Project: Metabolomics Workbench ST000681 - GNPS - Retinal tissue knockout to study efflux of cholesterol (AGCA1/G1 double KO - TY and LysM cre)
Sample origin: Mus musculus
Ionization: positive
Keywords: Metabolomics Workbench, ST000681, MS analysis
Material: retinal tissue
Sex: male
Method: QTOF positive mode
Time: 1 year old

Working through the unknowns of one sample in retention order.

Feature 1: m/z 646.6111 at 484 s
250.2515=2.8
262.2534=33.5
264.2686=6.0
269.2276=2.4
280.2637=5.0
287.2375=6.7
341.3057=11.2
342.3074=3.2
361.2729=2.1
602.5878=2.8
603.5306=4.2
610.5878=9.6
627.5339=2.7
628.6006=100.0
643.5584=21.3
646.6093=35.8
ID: Ion formula C42H80NO3+; adduct and structure open. A better scan would help confirm this.

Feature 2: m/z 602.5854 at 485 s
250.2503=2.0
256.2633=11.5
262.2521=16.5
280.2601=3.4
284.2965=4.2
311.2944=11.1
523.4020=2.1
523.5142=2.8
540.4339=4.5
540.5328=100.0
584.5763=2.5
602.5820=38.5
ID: Ion formula probably C40H76NO2+. Much of the strong signal is not assigned to this ion.

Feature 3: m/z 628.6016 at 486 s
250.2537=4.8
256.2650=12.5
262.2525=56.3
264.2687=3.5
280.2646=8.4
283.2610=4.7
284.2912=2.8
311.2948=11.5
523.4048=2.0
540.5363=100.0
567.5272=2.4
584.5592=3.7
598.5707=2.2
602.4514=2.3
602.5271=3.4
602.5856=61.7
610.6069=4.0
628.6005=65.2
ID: Ion formula probably C42H78NO2+. Confidence 0.89.
Fragment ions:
628.6005 C42H78NO2+ precursor
602.5856 C40H76NO2+
311.2948 C20H39O2+
280.2646 C18H34NO+
262.2525 C18H32N+
256.2650 C16H34NO+
250.2537 C17H32N+

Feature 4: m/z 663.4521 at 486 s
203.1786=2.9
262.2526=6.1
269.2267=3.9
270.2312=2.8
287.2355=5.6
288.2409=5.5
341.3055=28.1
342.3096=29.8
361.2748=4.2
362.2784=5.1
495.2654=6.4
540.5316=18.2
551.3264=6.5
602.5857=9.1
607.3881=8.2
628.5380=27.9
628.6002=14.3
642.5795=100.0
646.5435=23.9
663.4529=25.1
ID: Ion formula probably C42H64O4P+. This spectrum alone may not be enough to confirm it. Much of the strong signal is not assigned to this ion.

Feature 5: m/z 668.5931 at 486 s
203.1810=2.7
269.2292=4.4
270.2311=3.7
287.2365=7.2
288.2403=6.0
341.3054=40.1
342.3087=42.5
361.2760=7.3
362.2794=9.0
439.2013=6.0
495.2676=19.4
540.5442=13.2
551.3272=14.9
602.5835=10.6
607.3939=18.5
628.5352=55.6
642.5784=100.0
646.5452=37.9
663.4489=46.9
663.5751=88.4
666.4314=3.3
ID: Ion formula C42H79NNaO3+; adduct and structure open. A better scan would help confirm this.

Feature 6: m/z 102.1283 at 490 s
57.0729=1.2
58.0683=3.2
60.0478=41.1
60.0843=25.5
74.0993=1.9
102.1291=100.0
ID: Ion formula probably C6H16N+.

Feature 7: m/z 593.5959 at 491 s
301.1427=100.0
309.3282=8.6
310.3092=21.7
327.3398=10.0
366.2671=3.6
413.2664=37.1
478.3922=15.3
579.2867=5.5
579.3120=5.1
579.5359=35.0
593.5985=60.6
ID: Ion formula probably C38H77N2O2+. This spectrum alone may not be enough to confirm it. Much of the strong signal is not assigned to this ion.

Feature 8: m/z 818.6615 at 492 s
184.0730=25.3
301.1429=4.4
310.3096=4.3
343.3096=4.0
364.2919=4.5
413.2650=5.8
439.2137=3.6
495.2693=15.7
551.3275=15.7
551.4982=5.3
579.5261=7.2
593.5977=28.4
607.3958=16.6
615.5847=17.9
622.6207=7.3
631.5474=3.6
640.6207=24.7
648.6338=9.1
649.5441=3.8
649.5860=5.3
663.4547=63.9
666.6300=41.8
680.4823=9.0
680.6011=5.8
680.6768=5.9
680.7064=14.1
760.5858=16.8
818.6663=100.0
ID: Ion formula probably C46H93NO8P+. Likely class: Glycerophospholipids. Confidence 0.75.
Fragment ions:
818.6663 C46H93NO8P+ precursor
760.5858 C42H83NO8P+
648.6338 C42H82NO3+
631.5474 C37H76O5P+
615.5847 C38H80O3P+
413.2650 C19H42O7P+
310.3096 C20H40NO+
184.0730 C5H15NO4P+

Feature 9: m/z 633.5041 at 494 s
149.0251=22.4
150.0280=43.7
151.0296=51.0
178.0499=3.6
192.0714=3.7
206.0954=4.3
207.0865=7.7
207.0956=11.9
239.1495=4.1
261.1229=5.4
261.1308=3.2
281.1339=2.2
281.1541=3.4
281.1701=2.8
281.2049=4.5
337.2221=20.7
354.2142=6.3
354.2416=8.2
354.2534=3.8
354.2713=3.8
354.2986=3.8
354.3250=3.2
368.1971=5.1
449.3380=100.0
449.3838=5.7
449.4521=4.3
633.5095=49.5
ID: Ion formula probably C37H70NaO6+. A better scan would help confirm this. Much of the strong signal is not assigned to this ion.

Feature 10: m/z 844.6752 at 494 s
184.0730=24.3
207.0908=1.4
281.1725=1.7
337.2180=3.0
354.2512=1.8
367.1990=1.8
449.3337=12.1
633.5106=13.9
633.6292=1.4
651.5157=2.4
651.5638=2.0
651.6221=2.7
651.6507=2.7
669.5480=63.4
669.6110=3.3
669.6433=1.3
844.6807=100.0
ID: Ion formula probably C48H95NO8P+. Confidence 0.58.
Fragment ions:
844.6807 C48H95NO8P+ precursor
337.2180 C23H29O2+
184.0730 C5H15NO4P+

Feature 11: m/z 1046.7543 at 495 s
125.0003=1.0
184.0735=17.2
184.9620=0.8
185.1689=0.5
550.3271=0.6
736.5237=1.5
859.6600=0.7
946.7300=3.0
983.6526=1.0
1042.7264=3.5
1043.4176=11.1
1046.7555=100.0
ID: Likely formula C64H104NO8P ([M+H]+, ion C64H105NO8P+). Confidence 0.78.
Fragment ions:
1046.7555 C64H105NO8P+ precursor
184.0735 C5H15NO4P+
125.0003 C2H6O4P+

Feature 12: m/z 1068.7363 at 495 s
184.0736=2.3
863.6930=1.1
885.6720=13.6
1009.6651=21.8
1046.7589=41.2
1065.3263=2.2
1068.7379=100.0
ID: Ion formula probably C64H104NNaO8P+.

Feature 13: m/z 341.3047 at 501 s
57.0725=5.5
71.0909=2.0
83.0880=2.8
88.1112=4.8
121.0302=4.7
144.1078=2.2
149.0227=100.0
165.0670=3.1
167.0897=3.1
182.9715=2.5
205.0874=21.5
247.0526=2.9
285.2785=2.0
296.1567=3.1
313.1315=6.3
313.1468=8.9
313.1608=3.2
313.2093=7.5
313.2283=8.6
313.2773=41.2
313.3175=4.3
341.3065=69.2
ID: Ion formula probably C21H41O3+. Possibly formed in the source.

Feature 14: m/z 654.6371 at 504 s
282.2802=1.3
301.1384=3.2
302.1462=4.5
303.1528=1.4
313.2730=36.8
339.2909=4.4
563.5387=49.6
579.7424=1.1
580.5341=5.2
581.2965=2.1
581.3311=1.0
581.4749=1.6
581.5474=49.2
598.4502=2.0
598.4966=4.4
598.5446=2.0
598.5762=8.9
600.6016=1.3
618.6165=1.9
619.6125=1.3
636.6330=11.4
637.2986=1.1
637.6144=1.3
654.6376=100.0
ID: Ion formula probably C41H84NO4+.

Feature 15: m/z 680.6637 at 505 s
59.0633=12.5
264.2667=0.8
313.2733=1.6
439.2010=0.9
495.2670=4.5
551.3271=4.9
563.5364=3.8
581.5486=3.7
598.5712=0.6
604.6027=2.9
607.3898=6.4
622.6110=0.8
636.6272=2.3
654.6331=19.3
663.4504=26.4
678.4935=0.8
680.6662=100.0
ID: Likely inorganic or metal-containing ion. A better scan would help confirm this. Confidence 0.76.

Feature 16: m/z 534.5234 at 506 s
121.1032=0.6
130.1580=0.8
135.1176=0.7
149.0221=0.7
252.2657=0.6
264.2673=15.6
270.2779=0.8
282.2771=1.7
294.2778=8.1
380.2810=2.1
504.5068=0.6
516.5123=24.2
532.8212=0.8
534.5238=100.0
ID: Ion formula C35H68NO2+; adduct and structure open. A better scan would help confirm this. Confidence 0.97.
Fragment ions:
534.5238 C35H68NO2+ precursor
516.5123 C35H66NO+

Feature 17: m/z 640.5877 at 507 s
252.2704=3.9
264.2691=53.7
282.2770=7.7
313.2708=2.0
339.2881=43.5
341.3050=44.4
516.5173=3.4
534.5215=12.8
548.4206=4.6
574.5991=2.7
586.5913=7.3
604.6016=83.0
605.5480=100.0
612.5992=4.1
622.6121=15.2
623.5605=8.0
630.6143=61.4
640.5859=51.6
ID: Ion formula C39H78NO5+; adduct and structure open. A better scan would help confirm this.

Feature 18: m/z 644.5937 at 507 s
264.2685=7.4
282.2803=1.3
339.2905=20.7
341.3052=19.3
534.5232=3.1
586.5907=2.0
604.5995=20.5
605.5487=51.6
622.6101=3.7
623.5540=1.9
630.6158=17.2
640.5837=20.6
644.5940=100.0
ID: Ion formula probably C40H79NNaO3+.

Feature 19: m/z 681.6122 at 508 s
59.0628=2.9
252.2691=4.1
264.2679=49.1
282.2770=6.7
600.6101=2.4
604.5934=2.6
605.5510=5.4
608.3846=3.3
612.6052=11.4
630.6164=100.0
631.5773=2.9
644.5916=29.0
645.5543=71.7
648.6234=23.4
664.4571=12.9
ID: Ion formula probably C41H81N2O5+. Much of the strong signal is not assigned to this ion.
